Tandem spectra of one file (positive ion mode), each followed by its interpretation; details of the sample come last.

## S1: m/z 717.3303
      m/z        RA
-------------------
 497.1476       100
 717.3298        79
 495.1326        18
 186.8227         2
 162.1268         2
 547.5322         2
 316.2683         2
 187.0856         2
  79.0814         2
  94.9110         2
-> Tentative composition C32H54NaO16+. Retention 5.7 min.
Peaks: m/z 495.1326 C17H28NaO15+ | m/z 497.1476 C17H30NaO15+ | m/z 717.3298 C32H54NaO16+ precursor

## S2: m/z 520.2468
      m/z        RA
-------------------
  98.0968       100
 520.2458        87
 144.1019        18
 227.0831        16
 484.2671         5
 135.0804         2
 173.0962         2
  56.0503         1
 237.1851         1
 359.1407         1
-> Small ions: 144.1019 C7H14NO2+, 98.0968 C6H12N+. Candidate ion formulas, none certain: C27H39NO7P+ 0.49. Retention 6.3 min.

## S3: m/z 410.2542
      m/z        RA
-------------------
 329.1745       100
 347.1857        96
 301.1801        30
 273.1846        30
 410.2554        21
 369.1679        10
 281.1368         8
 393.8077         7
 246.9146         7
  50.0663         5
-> Tentative composition C22H36NO6+. Retention 6.6 min.
Peaks: m/z 273.1846 C18H25O2+ | m/z 301.1801 C19H25O3+ | m/z 329.1745 C20H25O4+ (loss of C2H11NO2) | m/z 347.1857 C20H27O5+ (loss of C2H9NO) | m/z 410.2554 C22H36NO6+ precursor

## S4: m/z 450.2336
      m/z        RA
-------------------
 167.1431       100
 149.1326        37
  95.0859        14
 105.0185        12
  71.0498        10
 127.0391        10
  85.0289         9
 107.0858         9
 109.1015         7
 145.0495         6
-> C20H36NO10+; most likely C20H32O10 as [M+NH4]+. No structure assigned. A better scan would help confirm this. Retention 5.7 min.
Peaks: m/z 71.0498 C4H7O+ | m/z 85.0289 C4H5O2+ | m/z 95.0859 C7H11+ | m/z 105.0185 C3H5O4+ | m/z 107.0858 C8H11+ | m/z 109.1015 C8H13+ | m/z 127.0391 C6H7O3+ | m/z 145.0495 C6H9O4+ | m/z 149.1326 C11H17+ | m/z 167.1431 C11H19O+

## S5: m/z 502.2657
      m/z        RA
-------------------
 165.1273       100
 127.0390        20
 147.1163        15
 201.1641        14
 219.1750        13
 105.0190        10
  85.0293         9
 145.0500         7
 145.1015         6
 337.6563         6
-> C24H40NO10+; most likely C24H36O10 as [M+NH4]+. No structure assigned. Retention 6.0 min.
Peaks: m/z 85.0293 C4H5O2+ | m/z 105.0190 C3H5O4+ | m/z 127.0390 C6H7O3+ | m/z 145.0500 C6H9O4+ | m/z 145.1015 C11H13+ | m/z 147.1163 C11H15+ | m/z 165.1273 C11H17O+ | m/z 201.1641 C15H21+ | m/z 219.1750 C15H23O+

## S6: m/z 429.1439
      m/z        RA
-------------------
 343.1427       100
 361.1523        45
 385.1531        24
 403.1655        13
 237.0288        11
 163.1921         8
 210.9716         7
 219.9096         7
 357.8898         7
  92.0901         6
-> Losses from the precursor: CO2 to 385.1531, C3H2O3 to 343.1427. Retention 6.4 min.

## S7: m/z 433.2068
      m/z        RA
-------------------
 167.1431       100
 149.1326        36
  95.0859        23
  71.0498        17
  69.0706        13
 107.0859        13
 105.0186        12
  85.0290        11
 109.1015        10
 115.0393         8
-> C20H33O10+; most likely C20H32O10 as [M+H]+. No structure assigned. Retention 5.7 min.
Peaks: m/z 69.0706 C5H9+ | m/z 71.0498 C4H7O+ | m/z 85.0290 C4H5O2+ | m/z 95.0859 C7H11+ | m/z 105.0186 C3H5O4+ | m/z 107.0859 C8H11+ | m/z 109.1015 C8H13+ | m/z 115.0393 C5H7O3+ | m/z 149.1326 C11H17+ | m/z 167.1431 C11H19O+

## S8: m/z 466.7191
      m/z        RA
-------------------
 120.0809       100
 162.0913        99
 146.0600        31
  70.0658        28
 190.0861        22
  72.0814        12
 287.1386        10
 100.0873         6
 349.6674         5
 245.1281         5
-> Small ions: 120.0809 C8H10N+, 100.0873 C4H10N3+, 72.0814 C4H10N+, 70.0658 C4H8N+. Possible markers: 120.0809 (phenylalanine immonium), 70.0658 (proline immonium). Retention 5.5 min.

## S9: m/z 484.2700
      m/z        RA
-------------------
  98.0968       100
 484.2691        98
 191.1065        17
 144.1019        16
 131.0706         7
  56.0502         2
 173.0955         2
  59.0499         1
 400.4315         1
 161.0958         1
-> Candidate ion formulas, none certain: C28H38NO6+ 0.87. Assuming C28H38NO6+: assigned ions: 191.1065 C12H15O2+, 144.1019 C7H14NO2+, 131.0706 C6H11O3+, 98.0968 C6H12N+. Retention 6.3 min.

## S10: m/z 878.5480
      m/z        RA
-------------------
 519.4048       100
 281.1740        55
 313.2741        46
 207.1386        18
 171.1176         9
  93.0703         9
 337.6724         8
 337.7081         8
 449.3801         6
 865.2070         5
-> Small ions: 171.1176 C13H15+, 93.0703 C7H9+. Retention 6.9 min.

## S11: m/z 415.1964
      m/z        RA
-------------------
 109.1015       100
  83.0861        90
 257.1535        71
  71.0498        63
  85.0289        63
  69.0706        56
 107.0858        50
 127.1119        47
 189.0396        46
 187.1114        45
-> C20H31O9+; most likely C20H30O9 as [M+H]+. No structure assigned. Retention 5.7 min.
Peaks: m/z 69.0706 C5H9+ | m/z 71.0498 C4H7O+ | m/z 83.0861 C6H11+ | m/z 85.0289 C4H5O2+ | m/z 107.0858 C8H11+ | m/z 109.1015 C8H13+ | m/z 127.1119 C8H15O+ | m/z 187.1114 C13H15O+ | m/z 189.0396 C7H9O6+ | m/z 257.1535 C17H21O2+

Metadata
Sample origin: Microsorum musifolium
MS platform: Orbitrap Fusion
Setting: botanical garden, adult live plants
Material: leaf
Dataset: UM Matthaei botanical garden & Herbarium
Keywords: Plant peptides
Accession: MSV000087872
